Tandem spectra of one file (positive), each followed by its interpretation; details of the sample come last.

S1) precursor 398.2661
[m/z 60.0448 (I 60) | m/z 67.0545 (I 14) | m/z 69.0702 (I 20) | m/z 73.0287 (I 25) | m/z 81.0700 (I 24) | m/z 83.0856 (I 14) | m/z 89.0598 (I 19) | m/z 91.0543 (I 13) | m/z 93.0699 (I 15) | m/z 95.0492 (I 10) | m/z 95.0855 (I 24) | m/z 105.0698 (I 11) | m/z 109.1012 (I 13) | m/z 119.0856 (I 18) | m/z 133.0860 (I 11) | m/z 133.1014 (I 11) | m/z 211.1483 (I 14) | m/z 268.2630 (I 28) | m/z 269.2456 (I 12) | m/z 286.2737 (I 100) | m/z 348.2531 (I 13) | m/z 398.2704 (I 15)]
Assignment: Small ions: 133.1014 C10H13+, 133.0860 C6H13O3+, 119.0856 C9H11+, 109.1012 C8H13+, 105.0698 C8H9+, 95.0855 C7H11+, 95.0492 C6H7O+, 93.0699 C7H9+, 91.0543 C7H7+, 89.0598 C4H9O2+, 83.0856 C6H11+, 81.0700 C6H9+, 73.0287 C3H5O2+, 69.0702 C5H9+, 67.0545 C5H7+, 60.0448 C2H6NO+. Often a marker: 89.0598 (polyethylene glycol unit); isomers are possible. Candidate ion formulas, none certain: C18H41NO6P+ (92% of fragment height). RT 222 s.

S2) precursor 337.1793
[m/z 67.0547 (I 37) C5H7+ | m/z 69.0702 (I 43) C5H9+ | m/z 79.0545 (I 42) C6H7+ | m/z 81.0700 (I 34) C6H9+ | m/z 91.0542 (I 50) C7H7+ | m/z 93.0699 (I 55) C7H9+ | m/z 95.0492 (I 81) C6H7O+ | m/z 105.0699 (I 78) C8H9+ | m/z 107.0856 (I 36) C8H11+ | m/z 119.0853 (I 42) C9H11+ | m/z 129.0700 (I 34) C10H9+ | m/z 131.0858 (I 78) C10H11+ | m/z 135.0804 (I 91) C9H11O+ | m/z 143.0858 (I 56) C11H11+ loss of C11H14O3 | m/z 149.0961 (I 47) C10H13O+ loss of C12H12O2 | m/z 155.0857 (I 50) C12H11+ loss of C10H14O3 | m/z 159.0804 (I 49) C11H11O+ loss of C11H14O2 | m/z 163.0754 (I 100) C10H11O2+ loss of C12H14O | m/z 173.0962 (I 38) C12H13O+ loss of C10H12O2 | m/z 183.0806 (I 34) C13H11O+ loss of C9H14O2 | m/z 261.1274 (I 60) C19H17O+ loss of C3H8O2 | m/z 276.1505 (I 33) C20H20O+•]
Assignment: Best ion formula, uncertain: C22H25O3+. (p = 0.63). RT 222 s.

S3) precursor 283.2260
[m/z 67.0546 (I 5) C5H7+ | m/z 69.0701 (I 4) | m/z 71.0495 (I 7) C4H7O+ | m/z 73.0287 (I 12) C3H5O2+ | m/z 81.0699 (I 5) C6H9+ | m/z 87.0441 (I 6) C4H7O2+ loss of C13H24O | m/z 89.0597 (I 100) | m/z 95.0854 (I 5) C7H11+ loss of C10H20O3 | m/z 97.0648 (I 8) C6H9O+ loss of C11H22O2 | m/z 121.1009 (I 5) C9H13+ loss of C8H18O3 | m/z 131.0854 (I 4) C10H11+ loss of C7H20O3 | m/z 133.0859 (I 43) | m/z 157.1011 (I 4) | m/z 171.1164 (I 4) | m/z 177.1124 (I 8) | m/z 197.1329 (I 5) | m/z 209.1333 (I 7) | m/z 223.1480 (I 4) | m/z 239.1490 (I 13) | m/z 265.1804 (I 11) | m/z 265.2159 (I 12) C17H29O2+ loss of H2O | m/z 283.2290 (I 19) C17H31O3+ precursor]
Assignment: Best ion formula, uncertain: C17H31O3+. May be an in-source fragment. (p = 0.82). RT 222 s.

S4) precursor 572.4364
[m/z 55.0548 (I 8) C4H7+ | m/z 57.0705 (I 3) | m/z 69.0702 (I 20) C5H9+ | m/z 71.0862 (I 4) | m/z 73.0652 (I 2) | m/z 81.0704 (I 5) C6H9+ | m/z 83.0856 (I 16) C6H11+ | m/z 85.1016 (I 4) C6H13+ | m/z 87.0441 (I 7) C4H7O2+ | m/z 89.0598 (I 100) C4H9O2+ | m/z 95.0856 (I 9) C7H11+ | m/z 97.1012 (I 33) C7H13+ | m/z 109.1011 (I 9) C8H13+ | m/z 111.1168 (I 18) C8H15+ | m/z 117.0907 (I 3) | m/z 133.0860 (I 67) C6H13O3+ | m/z 177.1122 (I 20) C8H17O4+ | m/z 221.1387 (I 4) C10H21O5+ | m/z 255.2320 (I 3) | m/z 371.2267 (I 10) C16H35O9+ | m/z 447.3482 (I 4) | m/z 537.3993 (I 9) C28H57O9+ loss of H2O + NH3]
Assignment: Ion C28H62NO10+, likely [M+NH4]+ of C28H58O10; structure open. (p = 0.96). RT 225 s.
Structure candidates for C28H58O10 [M+NH4]+, most likely first: CCCCCCCCCCC(O)COCCOCCOCCOCCOCCOCCOCCOCCO (19%); OCCCCCCCCCCCCOCCOCCOCCOCCOCCOCCOCCOCCO (in silico) (11%); other (70%)

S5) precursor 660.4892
[m/z 55.0547 (I 8) C4H7+ | m/z 57.0706 (I 5) C4H9+ | m/z 67.0549 (I 3) | m/z 69.0702 (I 22) C5H9+ | m/z 71.0861 (I 4) C5H11+ | m/z 73.0650 (I 5) C4H9O+ | m/z 81.0701 (I 7) C6H9+ | m/z 83.0857 (I 17) C6H11+ | m/z 85.1016 (I 3) | m/z 87.0441 (I 10) C4H7O2+ | m/z 89.0598 (I 100) C4H9O2+ | m/z 95.0855 (I 10) C7H11+ | m/z 97.1012 (I 31) C7H13+ | m/z 109.1013 (I 8) C8H13+ | m/z 111.1169 (I 20) C8H15+ | m/z 117.0909 (I 5) C6H13O2+ | m/z 133.0860 (I 65) C6H13O3+ | m/z 177.1122 (I 24) C8H17O4+ | m/z 221.1387 (I 4) | m/z 341.1740 (I 7) | m/z 447.3477 (I 5) | m/z 459.2794 (I 4)]
Assignment: Ion C32H70NO12+, likely [M+NH4]+ of C32H66O12; structure open. (p = 0.83). RT 225 s.

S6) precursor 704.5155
[m/z 55.0548 (I 11) C4H7+ | m/z 67.0545 (I 2) | m/z 69.0702 (I 21) C5H9+ | m/z 71.0857 (I 3) | m/z 73.0651 (I 3) | m/z 81.0701 (I 9) C6H9+ | m/z 83.0857 (I 18) C6H11+ | m/z 87.0442 (I 11) C4H7O2+ | m/z 89.0598 (I 100) C4H9O2+ | m/z 95.0857 (I 8) C7H11+ | m/z 97.1012 (I 28) C7H13+ | m/z 109.1015 (I 4) | m/z 111.1168 (I 23) C8H15+ | m/z 117.0913 (I 5) C6H13O2+ | m/z 131.0704 (I 5) C6H11O3+ | m/z 133.0860 (I 76) C6H13O3+ | m/z 177.1123 (I 23) C8H17O4+ | m/z 193.1948 (I 3) | m/z 221.1387 (I 3) | m/z 223.2329 (I 2) | m/z 447.3452 (I 3) | m/z 448.3489 (I 3)]
Assignment: Ion C34H74NO13+, likely [M+NH4]+ of C34H70O13; structure open. (p = 0.95). RT 226 s.
Structure candidates for C34H70O13 [M+NH4]+, most likely first: CCCCCCCCCCC(O)COCCOCCOCCOCCOCCOCCOCCOCCOCCOCCOCCO (8%); OCCCCCCCCCCCCOCCOCCOCCOCCOCCOCCOCCOCCOCCOCCOCCO (in silico) (6%); other (86%)

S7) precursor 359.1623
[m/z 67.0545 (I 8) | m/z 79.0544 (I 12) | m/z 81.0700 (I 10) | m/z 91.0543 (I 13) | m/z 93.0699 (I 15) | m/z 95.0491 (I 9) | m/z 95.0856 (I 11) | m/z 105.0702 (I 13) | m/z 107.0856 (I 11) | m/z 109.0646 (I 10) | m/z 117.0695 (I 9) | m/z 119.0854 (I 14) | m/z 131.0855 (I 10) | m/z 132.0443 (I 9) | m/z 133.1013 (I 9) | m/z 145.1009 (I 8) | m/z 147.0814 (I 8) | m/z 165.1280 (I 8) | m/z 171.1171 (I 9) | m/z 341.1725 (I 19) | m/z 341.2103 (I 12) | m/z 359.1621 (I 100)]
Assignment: Small ions: 171.1171 C13H15+, 165.1280 C11H17O+, 145.1009 C11H13+, 133.1013 C10H13+, 131.0855 C10H11+, 119.0854 C9H11+, 117.0695 C9H9+, 107.0856 C8H11+, 105.0702 C8H9+, 95.0856 C7H11+, 93.0699 C7H9+, 91.0543 C7H7+, 81.0700 C6H9+, 79.0544 C6H7+, 67.0545 C5H7+. Often a marker: 91.0543 (benzyl or tropylium); isomers are possible. RT 226 s.

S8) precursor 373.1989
[m/z 73.0286 (I 15) C3H5O2+ | m/z 81.0700 (I 5) C6H9+ | m/z 89.0598 (I 27) | m/z 90.0630 (I 2) | m/z 91.0542 (I 5) C7H7+ | m/z 93.0701 (I 7) C7H9+ | m/z 95.0856 (I 5) C7H11+ | m/z 105.0697 (I 5) C8H9+ | m/z 107.0856 (I 4) C8H11+ | m/z 116.0707 (I 2) | m/z 119.0855 (I 5) C9H11+ | m/z 133.0860 (I 18) | m/z 133.1011 (I 6) C10H13+ | m/z 134.0895 (I 5) | m/z 147.0802 (I 4) C10H11O+ | m/z 177.1123 (I 5) | m/z 245.1145 (I 23) C13H18NaO3+ loss of C7H12O2 | m/z 246.1176 (I 2) | m/z 327.2002 (I 6) | m/z 355.1928 (I 3) | m/z 355.2656 (I 3) | m/z 373.1986 (I 100) C20H30NaO5+ precursor]
Assignment: Best ion formula, uncertain: C20H30NaO5+. (p = 0.78). RT 228 s.

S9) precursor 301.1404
[m/z 67.0545 (I 22) C5H7+ | m/z 79.0545 (I 20) C6H7+ | m/z 81.0703 (I 24) C6H9+ | m/z 89.0598 (I 100) | m/z 93.0699 (I 27) C7H9+ | m/z 105.0700 (I 20) C8H9+ loss of C8H13NaO4 | m/z 117.0699 (I 29) C9H9+ loss of C7H13NaO4 | m/z 119.0857 (I 20) C9H11+ loss of C7H11NaO4 | m/z 131.0856 (I 36) C10H11+ loss of C6H11NaO4 | m/z 133.0860 (I 65) | m/z 133.1008 (I 29) C10H13+ loss of C6H9NaO4 | m/z 143.0861 (I 26) C11H11+ loss of C5H11NaO4 | m/z 145.1013 (I 26) C11H13+ loss of C5H9NaO4 | m/z 147.0809 (I 28) C10H11O+ loss of C6H11NaO3 | m/z 157.1010 (I 26) C12H13+ loss of C4H9NaO4 | m/z 161.0957 (I 21) C11H13O+ loss of C5H9NaO3 | m/z 171.1168 (I 24) C13H15+ loss of C3H7NaO4 | m/z 173.1328 (I 19) C13H17+ loss of C3H5NaO4 | m/z 177.1125 (I 23) | m/z 185.1328 (I 26) C14H17+ loss of C2H5NaO4 | m/z 283.1743 (I 48) | m/z 301.1429 (I 50) C16H22NaO4+ precursor]
Assignment: Best ion formula, uncertain: C16H22NaO4+. (p = 0.81). RT 229 s.

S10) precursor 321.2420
[m/z 69.0701 (I 7) C5H9+ | m/z 81.0700 (I 4) C6H9+ | m/z 83.0857 (I 4) | m/z 93.0698 (I 4) | m/z 95.0854 (I 4) | m/z 107.0856 (I 6) C8H11+ | m/z 109.1013 (I 4) C8H13+ | m/z 119.0855 (I 5) C9H11+ | m/z 121.1011 (I 7) C9H13+ | m/z 133.1013 (I 7) C10H13+ loss of C10H20O3 | m/z 135.0804 (I 3) | m/z 135.1169 (I 10) C10H15+ loss of C10H18O3 | m/z 147.1169 (I 9) C11H15+ loss of C9H18O3 | m/z 149.0961 (I 7) C10H13O+ loss of C10H20O2 | m/z 151.1118 (I 6) C10H15O+ loss of C10H18O2 | m/z 161.1325 (I 6) C12H17+ loss of C8H16O3 | m/z 163.1118 (I 15) C11H15O+ loss of C9H18O2 | m/z 175.1481 (I 6) C13H19+ loss of C7H14O3 | m/z 191.1429 (I 5) C13H19O+ loss of C7H14O2 | m/z 275.2366 (I 19) C19H31O+ loss of CH2O2 | m/z 303.2312 (I 100) C20H31O2+ loss of H2O | m/z 304.2348 (I 10)]
Assignment: [M+H]+ of C20H32O3; a weak lead is 12,15-Epoxy-13,14-dimethyloctadeca-12,14,16-trienoic acid, CC=Cc1oc(CCCCCCCCCCC(=O)O)c(C)c1C or something close to it. (p = 0.57). RT 229 s.
Structure candidates for C20H32O3 [M+H]+, most likely first: 12,15-Epoxy-13,14-dimethyloctadeca-12,14,16-trienoic acid, CC=Cc1oc(CCCCCCCCCCC(=O)O)c(C)c1C (57%); 6-Oxocativic acid, CC1=CC(=O)C2C(C)(C)CCCC2(C)C1CCC(C)CC(=O)O (6%); other (37%)

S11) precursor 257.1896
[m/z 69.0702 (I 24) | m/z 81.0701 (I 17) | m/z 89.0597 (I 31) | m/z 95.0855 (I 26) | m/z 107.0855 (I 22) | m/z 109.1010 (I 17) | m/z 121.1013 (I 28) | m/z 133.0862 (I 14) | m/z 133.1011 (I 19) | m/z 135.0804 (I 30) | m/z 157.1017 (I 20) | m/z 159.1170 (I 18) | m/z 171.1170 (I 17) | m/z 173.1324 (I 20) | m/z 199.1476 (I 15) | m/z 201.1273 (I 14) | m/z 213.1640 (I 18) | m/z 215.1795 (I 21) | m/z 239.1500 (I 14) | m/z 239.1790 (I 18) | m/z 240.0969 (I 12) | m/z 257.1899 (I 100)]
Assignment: Neutral losses: H2O to 239.1790, C2H2O to 215.1795, C4H8 to 201.1273. Small ions: 173.1324 C13H17+, 171.1170 C13H15+, 159.1170 C12H15+, 157.1017 C12H13+, 133.1011 C10H13+, 121.1013 C9H13+, 109.1010 C8H13+, 107.0855 C8H11+, 95.0855 C7H11+, 81.0701 C6H9+, 69.0702 C5H9+. RT 231 s.

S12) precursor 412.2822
[m/z 57.0703 (I 5) C4H9+ | m/z 60.0448 (I 73) C2H6NO+ | m/z 67.0546 (I 5) C5H7+ | m/z 69.0701 (I 10) C5H9+ | m/z 71.0494 (I 5) C4H7O+ | m/z 71.0859 (I 5) C5H11+ | m/z 74.0603 (I 9) C3H8NO+ | m/z 81.0700 (I 16) C6H9+ | m/z 83.0857 (I 14) C6H11+ | m/z 91.0542 (I 5) C7H7+ | m/z 93.0699 (I 7) C7H9+ | m/z 95.0855 (I 18) C7H11+ | m/z 97.1011 (I 8) C7H13+ | m/z 109.1012 (I 13) C8H13+ | m/z 121.1012 (I 5) C9H13+ | m/z 123.1166 (I 6) C9H15+ | m/z 264.2680 (I 9) C18H34N+ loss of C6H5NaO3 | m/z 282.2788 (I 35) C18H36NO+ loss of C6H3NaO2 | m/z 283.2588 (I 9) | m/z 300.2890 (I 100) | m/z 301.2924 (I 10) | m/z 412.2829 (I 21) C24H39NNaO3+ precursor]
Assignment: Best ion formula, uncertain: C24H39NNaO3+. Another ion of the same compound would help confirm this. (p = 0.76). RT 233 s.

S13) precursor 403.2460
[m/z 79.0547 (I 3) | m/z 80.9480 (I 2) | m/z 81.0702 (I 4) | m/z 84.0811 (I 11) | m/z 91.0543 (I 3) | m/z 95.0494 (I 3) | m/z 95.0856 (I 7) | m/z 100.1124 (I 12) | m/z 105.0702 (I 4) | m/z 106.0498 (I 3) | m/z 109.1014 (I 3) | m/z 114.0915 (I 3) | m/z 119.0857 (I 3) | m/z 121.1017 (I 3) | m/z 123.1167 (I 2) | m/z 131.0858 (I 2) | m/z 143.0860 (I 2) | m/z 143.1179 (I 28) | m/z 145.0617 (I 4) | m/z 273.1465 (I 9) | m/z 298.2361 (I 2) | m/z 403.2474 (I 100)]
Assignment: Small ions: 143.0860 C11H11+, 131.0858 C10H11+, 123.1167 C9H15+, 121.1017 C9H13+, 119.0857 C9H11+, 114.0915 C6H12NO+, 109.1014 C8H13+, 106.0498 C3H8NO3+, 105.0702 C8H9+, 100.1124 C6H14N+, 95.0856 C7H11+, 95.0494 C6H7O+, 91.0543 C7H7+, 84.0811 C5H10N+, 81.0702 C6H9+, 79.0547 C6H7+. Often a marker: 84.0811 (lysine or pipecolate immonium); isomers are possible. RT 234 s.

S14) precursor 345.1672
[m/z 80.0233 (I 8) | m/z 81.0701 (I 4) C6H9+ | m/z 89.0597 (I 18) | m/z 91.0541 (I 4) C7H7+ | m/z 92.9947 (I 6) C3H2NaO2+ | m/z 93.0700 (I 4) C7H9+ | m/z 95.0855 (I 4) C7H11+ | m/z 107.0471 (I 3) C5H8NaO+ | m/z 109.1012 (I 4) C8H13+ | m/z 131.0856 (I 6) C10H11+ | m/z 133.0859 (I 12) | m/z 133.1012 (I 4) C10H13+ | m/z 136.0496 (I 11) | m/z 149.0575 (I 4) C7H10NaO2+ loss of C11H16O3 | m/z 150.1018 (I 4) | m/z 171.1166 (I 5) C13H15+ loss of C5H11NaO5 | m/z 173.1325 (I 5) C13H17+ loss of C5H9NaO5 | m/z 191.1055 (I 4) | m/z 205.0836 (I 5) C10H14NaO3+ loss of C8H12O2 | m/z 327.1989 (I 4) | m/z 327.2333 (I 4) | m/z 345.1670 (I 100) C18H26NaO5+ precursor]
Assignment: Ion C18H26NaO5+, likely [M+Na]+ of C18H26O5; structure open. Another ion of the same compound would help confirm this. (p = 0.85). RT 234 s.

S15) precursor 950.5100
[m/z 70.0654 (I 100) C4H8N+ | m/z 86.0964 (I 22) C5H12N+ | m/z 120.0805 (I 7) C8H10N+ | m/z 181.0968 (I 3) | m/z 183.1491 (I 38) C10H19N2O+ | m/z 185.0709 (I 7) C11H9N2O+ | m/z 199.1074 (I 4) | m/z 211.1443 (I 26) C11H19N2O2+ | m/z 213.0653 (I 9) C12H9N2O2+ | m/z 215.1383 (I 3) | m/z 217.1339 (I 5) C13H17N2O+ | m/z 245.1284 (I 4) | m/z 251.1393 (I 6) C13H19N2O3+ | m/z 268.1647 (I 2) | m/z 282.1230 (I 65) C16H16N3O2+ | m/z 283.1268 (I 5) | m/z 294.1805 (I 7) C15H24N3O3+ | m/z 312.1906 (I 16) | m/z 332.1383 (I 4) | m/z 365.2182 (I 4) | m/z 429.1917 (I 10) | m/z 492.2601 (I 5)]
Assignment: Best ion formula, uncertain: C51H68N9O9+. Likely class: Carboxylic acids and derivatives. (p = 0.88). RT 236 s.

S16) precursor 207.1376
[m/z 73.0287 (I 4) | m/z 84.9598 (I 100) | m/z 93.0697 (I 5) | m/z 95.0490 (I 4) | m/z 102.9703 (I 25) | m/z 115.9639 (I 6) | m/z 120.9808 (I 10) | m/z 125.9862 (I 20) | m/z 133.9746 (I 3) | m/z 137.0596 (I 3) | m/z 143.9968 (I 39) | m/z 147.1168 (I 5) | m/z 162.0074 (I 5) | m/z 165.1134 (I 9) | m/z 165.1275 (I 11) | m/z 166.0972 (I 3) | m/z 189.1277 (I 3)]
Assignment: Ion C13H19O2+, likely [M+H]+ of C13H18O2; structure open. Much of the strong signal is not assigned to this ion. RT 239 s.

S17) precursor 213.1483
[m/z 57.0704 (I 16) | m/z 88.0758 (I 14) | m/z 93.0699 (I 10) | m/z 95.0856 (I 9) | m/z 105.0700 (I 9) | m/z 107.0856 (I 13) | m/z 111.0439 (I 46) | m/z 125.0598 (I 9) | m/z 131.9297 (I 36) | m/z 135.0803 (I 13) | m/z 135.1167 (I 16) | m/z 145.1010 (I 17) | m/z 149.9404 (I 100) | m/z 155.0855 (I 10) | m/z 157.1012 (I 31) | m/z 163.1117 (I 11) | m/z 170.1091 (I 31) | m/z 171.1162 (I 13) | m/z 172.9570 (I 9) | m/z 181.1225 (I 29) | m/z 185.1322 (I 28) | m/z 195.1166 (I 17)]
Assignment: The ion is C12H21O3+. This scan alone may not settle the call. RT 240 s.

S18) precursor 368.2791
[m/z 67.0545 (I 6) C5H7+ | m/z 69.0701 (I 20) C5H9+ | m/z 81.0700 (I 10) C6H9+ | m/z 93.0696 (I 9) C7H9+ | m/z 95.0853 (I 7) C7H11+ | m/z 105.0697 (I 7) C8H9+ | m/z 107.0855 (I 8) C8H11+ | m/z 109.0648 (I 7) C7H9O+ | m/z 109.1012 (I 8) C8H13+ | m/z 119.0854 (I 10) C9H11+ | m/z 121.0648 (I 7) C8H9O+ | m/z 121.1011 (I 7) C9H13+ | m/z 145.1015 (I 13) C11H13+ | m/z 159.1163 (I 8) C12H15+ | m/z 163.1117 (I 22) C11H15O+ | m/z 175.1113 (I 7) C12H15O+ loss of C9H23NO3 | m/z 249.1467 (I 8) | m/z 259.2060 (I 7) C18H27O+ loss of C3H11NO3 | m/z 277.2154 (I 12) C18H29O2+ loss of C3H9NO2 | m/z 287.1999 (I 40) C19H27O2+ loss of C2H11NO2 | m/z 305.2103 (I 100) C19H29O3+ loss of C2H9NO | m/z 306.2138 (I 9)]
Assignment: Ion C21H38NO4+, likely [M+NH4]+ of C21H34O4; structure open. (p = 0.84). RT 244 s.

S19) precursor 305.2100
[m/z 93.0699 (I 9) C7H9+ | m/z 95.0853 (I 7) C7H11+ | m/z 99.0803 (I 7) C6H11O+ | m/z 109.0649 (I 7) C7H9O+ loss of C12H20O2 | m/z 111.0804 (I 31) C7H11O+ loss of C12H18O2 | m/z 123.0803 (I 11) C8H11O+ loss of C11H18O2 | m/z 133.1011 (I 10) C10H13+ loss of C9H16O3 | m/z 135.0804 (I 9) C9H11O+ loss of C10H18O2 | m/z 145.1011 (I 11) C11H13+ loss of C8H16O3 | m/z 151.0753 (I 13) C9H11O2+ loss of C10H18O | m/z 157.1013 (I 9) C12H13+ loss of C7H16O3 | m/z 161.0959 (I 6) C11H13O+ loss of C8H16O2 | m/z 163.1117 (I 10) C11H15O+ loss of C8H14O2 | m/z 165.0910 (I 100) C10H13O2+ loss of C9H16O | m/z 175.1119 (I 12) C12H15O+ loss of C7H14O2 | m/z 189.1273 (I 38) C13H17O+ loss of C6H12O2 | m/z 211.1323 (I 9) C12H19O3+ loss of C7H10 | m/z 215.1433 (I 6) C15H19O+ loss of C4H10O2 | m/z 217.1224 (I 19) C14H17O2+ loss of C5H12O | m/z 221.1537 (I 68) C14H21O2+ loss of C5H8O | m/z 249.1482 (I 10) C15H21O3+ loss of C4H8 | m/z 305.2112 (I 32) C19H29O3+ precursor]
Assignment: Ion C19H29O3+, likely [M+H]+ of C19H28O3; structure open. (p = 0.80). RT 246 s.

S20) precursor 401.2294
[m/z 73.0286 (I 10) C3H5O2+ | m/z 79.0543 (I 4) C6H7+ | m/z 81.0699 (I 6) C6H9+ | m/z 89.0596 (I 7) | m/z 91.0542 (I 2) C7H7+ | m/z 93.0697 (I 2) C7H9+ | m/z 95.0497 (I 3) C6H7O+ | m/z 95.0856 (I 2) C7H11+ | m/z 105.0698 (I 2) C8H9+ | m/z 107.0854 (I 2) C8H11+ | m/z 109.0646 (I 2) C7H9O+ | m/z 119.0854 (I 6) C9H11+ | m/z 121.1007 (I 2) C9H13+ | m/z 131.0856 (I 2) C10H11+ | m/z 133.0858 (I 4) | m/z 133.1011 (I 4) C10H13+ | m/z 147.0806 (I 2) C10H11O+ | m/z 273.1455 (I 35) C15H22NaO3+ loss of C7H12O2 | m/z 274.1487 (I 2) | m/z 359.2174 (I 2) C20H32NaO4+ loss of C2H2O | m/z 360.2227 (I 4) | m/z 401.2296 (I 100) C22H34NaO5+ precursor]
Assignment: Ion C22H34NaO5+, likely [M+Na]+ of C22H34O5; structure open. (p = 0.74). RT 246 s.

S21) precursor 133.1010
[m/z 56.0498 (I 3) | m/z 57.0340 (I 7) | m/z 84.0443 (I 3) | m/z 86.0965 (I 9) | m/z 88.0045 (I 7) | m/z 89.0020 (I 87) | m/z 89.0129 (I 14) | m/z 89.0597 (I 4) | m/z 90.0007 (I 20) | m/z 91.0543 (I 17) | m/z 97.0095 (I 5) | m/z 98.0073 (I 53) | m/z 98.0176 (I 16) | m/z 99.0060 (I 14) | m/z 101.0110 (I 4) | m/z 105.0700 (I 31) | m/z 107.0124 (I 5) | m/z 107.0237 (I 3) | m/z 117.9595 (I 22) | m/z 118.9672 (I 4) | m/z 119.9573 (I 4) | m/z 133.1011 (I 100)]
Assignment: Neutral losses: C2H4 to 105.0700, C3H6 to 91.0543. Small ions: 105.0700 C8H9+, 91.0543 C7H7+. Often a marker: 91.0543 (benzyl or tropylium); isomers are possible. RT 248 s.

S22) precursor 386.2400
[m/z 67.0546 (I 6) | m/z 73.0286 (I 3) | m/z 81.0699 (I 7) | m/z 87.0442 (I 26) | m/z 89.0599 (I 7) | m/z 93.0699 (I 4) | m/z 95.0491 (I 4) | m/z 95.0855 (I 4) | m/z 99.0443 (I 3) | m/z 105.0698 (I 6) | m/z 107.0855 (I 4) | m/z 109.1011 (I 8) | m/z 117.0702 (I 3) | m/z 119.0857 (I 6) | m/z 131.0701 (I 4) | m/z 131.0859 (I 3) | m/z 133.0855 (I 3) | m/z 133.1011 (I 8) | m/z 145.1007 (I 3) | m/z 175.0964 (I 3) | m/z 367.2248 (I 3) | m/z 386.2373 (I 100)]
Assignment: Small ions: 145.1007 C11H13+, 133.1011 C10H13+, 131.0859 C10H11+, 119.0857 C9H11+, 117.0702 C9H9+, 109.1011 C8H13+, 107.0855 C8H11+, 105.0698 C8H9+, 99.0443 C5H7O2+, 95.0855 C7H11+, 93.0699 C7H9+, 89.0599 C4H9O2+, 87.0442 C4H7O2+, 81.0699 C6H9+, 73.0286 C3H5O2+, 67.0546 C5H7+. Often a marker: 89.0599 (polyethylene glycol unit); isomers are possible. RT 251 s.

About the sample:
Source given for the study: environmental samples
MS platform: Q Exactive
Preparation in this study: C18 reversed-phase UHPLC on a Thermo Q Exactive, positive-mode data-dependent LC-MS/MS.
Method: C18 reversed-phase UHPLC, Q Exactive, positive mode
Project: EMP 500 Metabolomics
MassIVE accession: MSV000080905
